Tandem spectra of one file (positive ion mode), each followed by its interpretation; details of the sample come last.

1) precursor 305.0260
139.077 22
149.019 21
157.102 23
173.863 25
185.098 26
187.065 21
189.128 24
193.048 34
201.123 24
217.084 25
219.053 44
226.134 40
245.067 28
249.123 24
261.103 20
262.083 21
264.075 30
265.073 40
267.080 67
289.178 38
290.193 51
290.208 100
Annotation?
Unknown. Elutes at 4.1 min.

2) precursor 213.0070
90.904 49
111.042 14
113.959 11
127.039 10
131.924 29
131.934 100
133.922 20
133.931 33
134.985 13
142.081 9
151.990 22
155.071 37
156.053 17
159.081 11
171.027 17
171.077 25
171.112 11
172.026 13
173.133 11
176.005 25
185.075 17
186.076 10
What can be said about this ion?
No annotation. Elutes at 4.3 min.

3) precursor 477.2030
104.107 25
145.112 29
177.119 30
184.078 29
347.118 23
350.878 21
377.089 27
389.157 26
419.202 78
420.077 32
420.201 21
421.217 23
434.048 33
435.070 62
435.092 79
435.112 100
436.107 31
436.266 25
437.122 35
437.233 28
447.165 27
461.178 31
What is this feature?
Ion formula probably C27H29N2O6+. A better scan would help confirm this. Some main peaks are unassigned, so the spectrum may be mixed. Elutes at 4.3 min.

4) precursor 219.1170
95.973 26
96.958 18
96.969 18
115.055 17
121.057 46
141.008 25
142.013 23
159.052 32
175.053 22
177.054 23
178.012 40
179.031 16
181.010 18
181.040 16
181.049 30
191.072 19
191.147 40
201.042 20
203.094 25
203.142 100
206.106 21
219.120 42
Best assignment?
Small ions: 115.055 C9H7+. Elutes at 4.3 min.

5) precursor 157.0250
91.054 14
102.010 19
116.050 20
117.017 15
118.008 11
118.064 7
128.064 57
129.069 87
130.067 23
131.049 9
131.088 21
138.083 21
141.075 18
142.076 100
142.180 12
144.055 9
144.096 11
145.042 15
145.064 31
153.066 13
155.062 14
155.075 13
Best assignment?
No annotation. Elutes at 4.1 min.

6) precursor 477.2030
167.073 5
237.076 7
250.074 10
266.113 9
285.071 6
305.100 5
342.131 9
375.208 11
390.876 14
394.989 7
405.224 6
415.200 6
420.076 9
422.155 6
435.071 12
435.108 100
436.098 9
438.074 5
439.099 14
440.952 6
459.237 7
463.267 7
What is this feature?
Ion formula probably C27H29N2O6+. A better scan would help confirm this. Some main peaks are unassigned, so the spectrum may be mixed. Elutes at 4.3 min.

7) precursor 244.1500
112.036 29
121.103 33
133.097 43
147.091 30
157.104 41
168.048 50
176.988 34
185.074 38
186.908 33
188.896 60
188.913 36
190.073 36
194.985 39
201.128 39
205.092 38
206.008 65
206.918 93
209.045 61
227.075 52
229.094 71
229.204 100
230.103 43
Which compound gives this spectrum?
No confident match or formula. Elutes at 4.3 min.

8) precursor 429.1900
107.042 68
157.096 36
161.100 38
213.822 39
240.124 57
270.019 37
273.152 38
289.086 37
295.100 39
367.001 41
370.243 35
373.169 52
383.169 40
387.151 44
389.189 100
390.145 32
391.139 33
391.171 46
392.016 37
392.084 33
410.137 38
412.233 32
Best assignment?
Ion formula probably C22H30NaO7+. A better scan would help confirm this. Some main peaks are unassigned, so the spectrum may be mixed. Elutes at 4.1 min.

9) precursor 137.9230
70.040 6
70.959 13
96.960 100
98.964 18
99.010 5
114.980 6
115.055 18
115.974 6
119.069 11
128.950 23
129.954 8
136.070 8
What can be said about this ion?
Reads as inorganic or metal-containing ion. (p = 0.65). Elutes at 4.1 min.

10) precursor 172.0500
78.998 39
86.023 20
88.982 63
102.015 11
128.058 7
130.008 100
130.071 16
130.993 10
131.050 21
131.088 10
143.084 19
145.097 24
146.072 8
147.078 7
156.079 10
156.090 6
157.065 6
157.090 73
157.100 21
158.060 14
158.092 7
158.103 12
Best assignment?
No confident match or formula. Elutes at 4.1 min.

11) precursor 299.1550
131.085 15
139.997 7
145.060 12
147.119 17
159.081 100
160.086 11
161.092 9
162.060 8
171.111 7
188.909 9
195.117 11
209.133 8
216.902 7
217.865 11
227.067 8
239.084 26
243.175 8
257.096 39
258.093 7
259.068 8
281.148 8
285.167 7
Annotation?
Small ions: 161.092 C6H13N2O3+, 131.085 C10H11+. Elutes at 4.4 min.

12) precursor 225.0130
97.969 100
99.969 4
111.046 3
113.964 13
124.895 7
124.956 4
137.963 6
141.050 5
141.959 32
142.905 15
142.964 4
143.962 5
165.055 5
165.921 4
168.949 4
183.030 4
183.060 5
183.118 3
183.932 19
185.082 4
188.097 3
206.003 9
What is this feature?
Reads as inorganic or metal-containing ion. (p = 0.80). Elutes at 4.1 min.

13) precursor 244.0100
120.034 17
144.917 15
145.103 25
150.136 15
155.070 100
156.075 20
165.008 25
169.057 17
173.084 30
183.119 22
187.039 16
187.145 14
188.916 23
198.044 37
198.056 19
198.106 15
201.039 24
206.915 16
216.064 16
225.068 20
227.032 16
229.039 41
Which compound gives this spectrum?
Unassigned. Elutes at 4.3 min.

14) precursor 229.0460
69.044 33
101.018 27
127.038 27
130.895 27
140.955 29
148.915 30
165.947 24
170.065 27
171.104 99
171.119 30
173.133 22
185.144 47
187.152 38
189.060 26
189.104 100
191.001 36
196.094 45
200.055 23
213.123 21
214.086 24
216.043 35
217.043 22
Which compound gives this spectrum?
No annotation. Elutes at 4.2 min.

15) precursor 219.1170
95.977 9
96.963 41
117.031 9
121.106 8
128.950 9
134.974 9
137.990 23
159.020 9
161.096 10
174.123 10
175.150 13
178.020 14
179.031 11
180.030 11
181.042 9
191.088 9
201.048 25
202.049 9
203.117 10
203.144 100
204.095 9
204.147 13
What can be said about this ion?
Ion formula probably C17H15+. This spectrum alone may not be enough to confirm it. Elutes at 4.3 min.

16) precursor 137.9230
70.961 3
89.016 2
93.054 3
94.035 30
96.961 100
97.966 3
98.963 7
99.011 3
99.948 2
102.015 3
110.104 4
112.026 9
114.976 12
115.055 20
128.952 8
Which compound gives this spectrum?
Reads as inorganic or metal-containing ion. A better scan would help confirm this. (p = 0.78). Elutes at 4.1 min.

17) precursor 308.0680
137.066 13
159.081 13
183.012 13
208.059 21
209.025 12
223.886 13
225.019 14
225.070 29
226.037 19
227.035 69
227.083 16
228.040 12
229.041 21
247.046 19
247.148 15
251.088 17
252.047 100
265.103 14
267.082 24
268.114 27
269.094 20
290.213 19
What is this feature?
Unknown. Elutes at 4.1 min.

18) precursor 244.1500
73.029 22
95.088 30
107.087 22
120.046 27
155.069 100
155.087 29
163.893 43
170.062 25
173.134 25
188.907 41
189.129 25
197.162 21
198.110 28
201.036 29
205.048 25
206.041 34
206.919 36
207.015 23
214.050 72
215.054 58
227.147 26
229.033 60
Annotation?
Unassigned. Elutes at 4.3 min.

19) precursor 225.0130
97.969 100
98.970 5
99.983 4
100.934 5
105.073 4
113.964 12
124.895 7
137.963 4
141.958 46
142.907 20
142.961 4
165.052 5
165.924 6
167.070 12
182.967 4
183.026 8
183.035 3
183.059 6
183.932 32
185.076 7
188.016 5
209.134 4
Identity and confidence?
Reads as inorganic or metal-containing ion. (p = 0.80). Elutes at 4.1 min.

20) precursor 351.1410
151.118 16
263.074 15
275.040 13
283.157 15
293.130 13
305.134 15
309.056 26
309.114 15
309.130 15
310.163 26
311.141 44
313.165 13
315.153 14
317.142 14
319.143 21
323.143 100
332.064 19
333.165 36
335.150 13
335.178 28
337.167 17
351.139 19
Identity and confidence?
Precursor loses C2H2O to 309.130, CH2O2 to 305.134. Elutes at 4.2 min.

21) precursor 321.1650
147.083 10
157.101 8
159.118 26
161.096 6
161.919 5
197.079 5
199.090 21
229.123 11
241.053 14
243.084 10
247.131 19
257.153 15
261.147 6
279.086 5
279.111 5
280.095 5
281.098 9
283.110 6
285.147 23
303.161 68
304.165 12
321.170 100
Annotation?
Small ions: 159.118 C12H15+, 157.101 C12H13+. Elutes at 4.4 min.

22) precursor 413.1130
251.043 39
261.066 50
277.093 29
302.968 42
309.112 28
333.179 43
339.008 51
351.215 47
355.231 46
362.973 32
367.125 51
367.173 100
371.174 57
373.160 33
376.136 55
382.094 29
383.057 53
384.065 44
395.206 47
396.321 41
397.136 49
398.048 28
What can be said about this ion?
Unknown. Elutes at 4.3 min.

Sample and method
Organism or sample type: Lecanicillium psalliotae
MS platform: Xevo TQ MS
Medium: brown rice
Strain: H35
Dataset: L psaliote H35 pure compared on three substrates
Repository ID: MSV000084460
